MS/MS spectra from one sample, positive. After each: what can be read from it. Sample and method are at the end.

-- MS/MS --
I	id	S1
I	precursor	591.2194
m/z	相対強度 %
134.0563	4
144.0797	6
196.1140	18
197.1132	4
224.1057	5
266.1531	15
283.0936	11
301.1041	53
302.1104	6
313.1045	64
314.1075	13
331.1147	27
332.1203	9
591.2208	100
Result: Likely formula C31H36O10 ([M+Na]+, ion C31H36NaO10+). Estimated probability 0.84. Elutes at 6.5 min.
Annotated peaks: m/z 591.2208 C31H36NaO10+ precursor; m/z 301.1041 C15H18NaO5+; m/z 283.0936 C15H16NaO4+; m/z 197.1132 C9H18NaO3+

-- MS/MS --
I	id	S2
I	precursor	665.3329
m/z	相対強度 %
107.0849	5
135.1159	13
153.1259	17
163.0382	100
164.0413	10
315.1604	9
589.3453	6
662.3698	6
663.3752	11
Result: Small ions: 135.1159 C10H15+, 107.0849 C8H11+. Elutes at 6.5 min.

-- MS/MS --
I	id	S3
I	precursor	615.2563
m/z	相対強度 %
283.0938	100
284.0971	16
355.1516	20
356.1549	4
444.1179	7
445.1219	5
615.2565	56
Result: Tentative composition C34H40NaO9+. A better scan would help confirm this. Estimated probability 0.63. Elutes at 6.8 min.
Annotated peaks: m/z 615.2565 C34H40NaO9+ precursor; m/z 445.1219 C24H22NaO7+

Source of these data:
Source given for the study: food metagenome
Acquired on: maXis
Sample: method: C18 reverse phase UHPLC, ESI positive, Bruker maXis impact HD; material: Grapefruit_peel; extract: ethanol-water (19:1); food category: food_source_plant; setting: solid material, frozen
Dataset: GFOP - Food - Beverage - Data set 1
